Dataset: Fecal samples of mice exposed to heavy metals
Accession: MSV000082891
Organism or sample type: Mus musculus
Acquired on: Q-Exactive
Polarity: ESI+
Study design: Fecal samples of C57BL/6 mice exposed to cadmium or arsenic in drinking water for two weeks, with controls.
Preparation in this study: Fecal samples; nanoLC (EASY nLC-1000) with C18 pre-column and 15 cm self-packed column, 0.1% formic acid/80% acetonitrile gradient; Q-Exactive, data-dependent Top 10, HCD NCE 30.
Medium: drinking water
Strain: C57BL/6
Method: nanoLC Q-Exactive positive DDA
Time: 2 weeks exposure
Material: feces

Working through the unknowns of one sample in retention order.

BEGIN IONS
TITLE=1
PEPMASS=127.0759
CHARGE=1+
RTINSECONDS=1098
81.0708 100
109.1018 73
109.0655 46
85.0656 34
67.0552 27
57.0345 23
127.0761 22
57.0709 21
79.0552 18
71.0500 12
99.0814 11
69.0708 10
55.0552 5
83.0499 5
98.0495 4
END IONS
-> Ion C7H11O2+, likely [M+H]+ of C7H10O2; structure open. (p = 0.85).
Structure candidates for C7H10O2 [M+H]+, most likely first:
  2-oxohept-3-enal, CCCC=CC(=O)C=O (0.04)
  5-[(E)-prop-1-enyl]oxolan-2-one, CC=CC1CCC(=O)O1 (0.03)
  6-hydroxy-2-methylhexa-2,4-dienal, CC(C=O)=CC=CCO (0.03)
  none of these (0.90)
Peak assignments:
  55.0552 C4H7+ loss of C3H4O2
  57.0345 C3H5O+ loss of C4H6O
  57.0709 C4H9+ loss of C3H2O2
  67.0552 C5H7+ loss of C2H4O2
  69.0708 C5H9+ loss of C2H2O2
  71.0500 C4H7O+ loss of C3H4O
  79.0552 C6H7+ loss of CH4O2
  81.0708 C6H9+ loss of CH2O2
  83.0499 C5H7O+ loss of C2H4O
  85.0656 C5H9O+ loss of C2H2O
  99.0814 C6H11O+ loss of CO
  109.0655 C7H9O+ loss of H2O
  127.0761 precursor

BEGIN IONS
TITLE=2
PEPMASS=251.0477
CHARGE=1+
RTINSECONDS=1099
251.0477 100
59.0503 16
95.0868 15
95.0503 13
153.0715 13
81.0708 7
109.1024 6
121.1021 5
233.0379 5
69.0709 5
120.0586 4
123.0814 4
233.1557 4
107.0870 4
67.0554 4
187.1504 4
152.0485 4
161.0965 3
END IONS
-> Best ion formula, uncertain: C14H12KO2+. Another ion of the same compound would help confirm this.

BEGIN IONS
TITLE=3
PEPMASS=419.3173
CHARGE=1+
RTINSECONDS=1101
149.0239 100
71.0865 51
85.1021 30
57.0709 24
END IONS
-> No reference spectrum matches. Formula candidates: C26H43O4+ (score 0.89, explains 100%). If right, neutral C26H42O4, [M+H]+. If C26H43O4+: fragments: 149.0239 C8H5O3+, 85.1021 C6H13+, 71.0865 C5H11+, 57.0709 C4H9+.

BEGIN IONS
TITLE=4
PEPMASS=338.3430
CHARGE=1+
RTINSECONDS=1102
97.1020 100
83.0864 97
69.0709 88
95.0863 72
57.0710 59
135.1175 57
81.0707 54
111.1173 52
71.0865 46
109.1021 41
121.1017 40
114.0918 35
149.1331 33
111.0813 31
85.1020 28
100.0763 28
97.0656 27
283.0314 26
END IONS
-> Ion C22H44NO+, likely [M+H]+ of C22H43NO; structure open. Class: Fatty Acyls. (p = 0.94).
Peak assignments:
  57.0710 C4H9+
  69.0709 C5H9+
  71.0865 C5H11+
  81.0707 C6H9+
  83.0864 C6H11+
  85.1020 C6H13+
  95.0863 C7H11+
  97.0656 C6H9O+
  97.1020 C7H13+
  100.0763 C5H10NO+
  109.1021 C8H13+
  111.0813 C7H11O+
  111.1173 C8H15+
  114.0918 C6H12NO+
  121.1017 C9H13+
  135.1175 C10H15+
  149.1331 C11H17+ loss of C11H27NO

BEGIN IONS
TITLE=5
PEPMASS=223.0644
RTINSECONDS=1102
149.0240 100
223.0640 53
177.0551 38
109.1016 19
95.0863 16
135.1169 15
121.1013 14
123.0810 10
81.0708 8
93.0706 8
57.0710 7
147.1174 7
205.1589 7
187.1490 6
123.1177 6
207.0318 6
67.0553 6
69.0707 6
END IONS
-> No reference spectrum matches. No confident formula. Low-mass fragments fit 95.0863 C7H11+, 93.0706 C7H9+, 81.0708 C6H9+, 69.0707 C5H9+, 67.0553 C5H7+, 57.0710 C4H9+.

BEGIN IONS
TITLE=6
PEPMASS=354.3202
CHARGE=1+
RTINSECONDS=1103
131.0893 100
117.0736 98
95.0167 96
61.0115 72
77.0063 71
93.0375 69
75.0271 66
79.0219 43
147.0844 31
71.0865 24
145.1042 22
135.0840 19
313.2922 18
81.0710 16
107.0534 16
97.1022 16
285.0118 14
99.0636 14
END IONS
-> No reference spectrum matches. No confident formula. Low-mass fragments fit 97.1022 C7H13+, 81.0710 C6H9+, 71.0865 C5H11+.

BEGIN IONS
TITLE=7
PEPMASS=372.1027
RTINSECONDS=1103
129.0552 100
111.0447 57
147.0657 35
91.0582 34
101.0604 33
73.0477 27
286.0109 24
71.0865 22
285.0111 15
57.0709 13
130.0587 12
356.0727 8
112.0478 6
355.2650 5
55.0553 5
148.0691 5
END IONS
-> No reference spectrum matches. Formula candidates: C18H18N3O4S+ (score 0.85, explains 72%). If right, neutral C18H17N3O4S, [M+H]+. If C18H18N3O4S+: peaks explained: 356.0727 C17H14N3O4S+, 147.0657 C6H11O4+, 129.0552 C6H9O3+, 111.0447 C6H7O2+, 101.0604 C5H9O2+, 91.0582 C4H11S+, 71.0865 C5H11+, 57.0709 C4H9+, 55.0553 C4H7+.

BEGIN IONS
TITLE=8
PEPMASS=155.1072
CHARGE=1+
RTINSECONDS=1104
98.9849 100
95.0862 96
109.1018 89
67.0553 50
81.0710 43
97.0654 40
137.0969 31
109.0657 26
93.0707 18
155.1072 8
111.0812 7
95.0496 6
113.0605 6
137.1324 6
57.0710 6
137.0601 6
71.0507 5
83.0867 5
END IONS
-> Ion C9H15O2+, likely [M+H]+ of C9H14O2; structure open. (p = 0.86).
Peak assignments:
  57.0710 C4H9+ loss of C5H6O2
  67.0553 C5H7+ loss of C4H8O2
  81.0710 C6H9+ loss of C3H6O2
  83.0867 C6H11+ loss of C3H4O2
  93.0707 C7H9+ loss of C2H6O2
  95.0496 C6H7O+ loss of C3H8O
  95.0862 C7H11+ loss of C2H4O2
  97.0654 C6H9O+ loss of C3H6O
  109.0657 C7H9O+ loss of C2H6O
  109.1018 C8H13+ loss of CH2O2
  111.0812 C7H11O+ loss of C2H4O
  113.0605 C6H9O2+ loss of C3H6
  137.0969 C9H13O+ loss of H2O
  155.1072 precursor
